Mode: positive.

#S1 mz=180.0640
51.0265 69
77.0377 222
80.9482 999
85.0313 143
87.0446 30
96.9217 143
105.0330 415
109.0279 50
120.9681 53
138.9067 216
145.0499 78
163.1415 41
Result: Ion formula probably C9H10NO3+. The call may need more than this one scan. Some main peaks are unassigned, so the spectrum may be mixed. Observed at 22 s.

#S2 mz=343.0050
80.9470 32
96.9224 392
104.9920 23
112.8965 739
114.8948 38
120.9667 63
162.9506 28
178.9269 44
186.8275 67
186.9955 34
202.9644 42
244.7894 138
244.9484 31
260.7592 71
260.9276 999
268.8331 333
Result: Reads as inorganic or metal-containing ion. Observed at 23 s.

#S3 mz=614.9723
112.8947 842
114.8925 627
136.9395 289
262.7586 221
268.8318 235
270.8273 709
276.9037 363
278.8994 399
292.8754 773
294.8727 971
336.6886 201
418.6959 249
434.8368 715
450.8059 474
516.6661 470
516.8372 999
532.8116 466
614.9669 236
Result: Reads as inorganic or metal-containing ion. Observed at 23 s.

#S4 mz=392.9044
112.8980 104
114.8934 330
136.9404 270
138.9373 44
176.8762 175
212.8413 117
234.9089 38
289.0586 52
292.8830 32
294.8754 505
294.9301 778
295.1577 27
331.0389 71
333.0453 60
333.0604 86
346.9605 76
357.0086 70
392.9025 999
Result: Reads as inorganic or metal-containing ion. Observed at 28 s.

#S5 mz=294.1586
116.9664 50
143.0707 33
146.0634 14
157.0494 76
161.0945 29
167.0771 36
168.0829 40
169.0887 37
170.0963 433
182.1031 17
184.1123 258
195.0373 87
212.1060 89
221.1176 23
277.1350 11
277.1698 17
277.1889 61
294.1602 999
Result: Ranked ion formulas (unconfirmed): C18H20N3O+ 0.84. If right, neutral C18H19N3O, [M+H]+. Assuming C18H20N3O+: fragments: 184.1123 C13H14N+, 170.0963 C12H12N+. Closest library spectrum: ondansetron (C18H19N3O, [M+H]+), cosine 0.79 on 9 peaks; too weak to name it. Observed at 32 s.

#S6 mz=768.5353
376.2596 999 C21H34N3O3+
393.2864 515 C21H37N4O3+
751.5144 73 C42H67N6O6+ (loss of NH3)
768.5337 158 C42H70N7O6+ precursor
Result: Ion formula probably C42H70N7O6+. This ion alone may not settle the call. Observed at 47 s.

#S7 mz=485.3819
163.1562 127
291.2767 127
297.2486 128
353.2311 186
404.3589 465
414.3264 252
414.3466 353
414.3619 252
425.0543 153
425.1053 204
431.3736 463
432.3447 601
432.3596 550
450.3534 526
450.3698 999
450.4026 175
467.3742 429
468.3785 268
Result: Mass differences fit H2O to 467.3742. Low-mass fragments fit 163.1562 C6H19N4O+. No formula scored well. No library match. Observed at 54 s.

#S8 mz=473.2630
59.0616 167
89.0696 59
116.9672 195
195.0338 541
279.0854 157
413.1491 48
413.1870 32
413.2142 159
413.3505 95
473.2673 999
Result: Composition C22H43NaO7P+; not identified further. This ion alone may not settle the call. Observed at 65 s.

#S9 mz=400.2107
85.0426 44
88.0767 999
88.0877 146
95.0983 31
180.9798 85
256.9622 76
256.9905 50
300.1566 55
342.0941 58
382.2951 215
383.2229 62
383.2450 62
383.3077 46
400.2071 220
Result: Low-mass fragments fit 88.0877 C3H10N3+, 88.0767 C4H10NO+. No formula scored well. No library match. Observed at 67 s.

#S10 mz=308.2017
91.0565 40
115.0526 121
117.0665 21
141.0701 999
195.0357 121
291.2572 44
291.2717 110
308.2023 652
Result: Low-mass fragments fit 141.0701 C11H9+. Ranked ion formulas (unconfirmed): C21H26NO+ 0.10. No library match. Observed at 69 s.

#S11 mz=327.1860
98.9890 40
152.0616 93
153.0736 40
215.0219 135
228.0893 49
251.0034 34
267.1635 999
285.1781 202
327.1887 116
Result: Reads as metal adduct ion. Observed at 92 s.

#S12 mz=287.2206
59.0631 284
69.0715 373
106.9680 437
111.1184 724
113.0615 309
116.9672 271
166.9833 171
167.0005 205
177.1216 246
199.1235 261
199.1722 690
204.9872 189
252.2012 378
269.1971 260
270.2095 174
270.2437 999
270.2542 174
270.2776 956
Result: Likely formula C16H30O4 ([M+H]+, ion C16H31O4+). Observed at 102 s.

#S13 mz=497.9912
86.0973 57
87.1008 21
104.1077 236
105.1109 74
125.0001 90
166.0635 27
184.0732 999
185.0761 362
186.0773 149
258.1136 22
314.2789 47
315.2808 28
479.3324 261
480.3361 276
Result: Low-mass fragments fit 104.1077 C5H14NO+, 86.0973 C5H12N+. Possible markers: 104.1077 (choline). No formula scored well. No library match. Observed at 103 s.

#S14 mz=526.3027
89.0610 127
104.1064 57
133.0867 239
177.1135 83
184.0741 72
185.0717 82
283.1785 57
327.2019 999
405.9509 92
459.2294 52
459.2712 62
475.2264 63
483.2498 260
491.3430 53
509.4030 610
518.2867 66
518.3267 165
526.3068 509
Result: Low-mass fragments fit 133.0867 C6H13O3+, 104.1064 C5H14NO+, 89.0610 C4H9O2+. Possible markers: 133.0867 (polyethylene glycol unit). No formula scored well. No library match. Observed at 104 s.

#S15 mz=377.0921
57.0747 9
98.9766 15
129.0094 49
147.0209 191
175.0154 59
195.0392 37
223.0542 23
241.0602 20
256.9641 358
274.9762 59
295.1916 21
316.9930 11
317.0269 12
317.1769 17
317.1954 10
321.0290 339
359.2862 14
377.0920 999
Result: Reads as iron adduct ion (FeC17H23NO5+). Observed at 135 s.

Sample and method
Species: Homo sapiens
This injection: time: about 3 weeks, before tenth ECT; treatment: electroconvulsive therapy; method: QTOF positive mode; clinical group: treatment-resistant depression; material: blood plasma
Study: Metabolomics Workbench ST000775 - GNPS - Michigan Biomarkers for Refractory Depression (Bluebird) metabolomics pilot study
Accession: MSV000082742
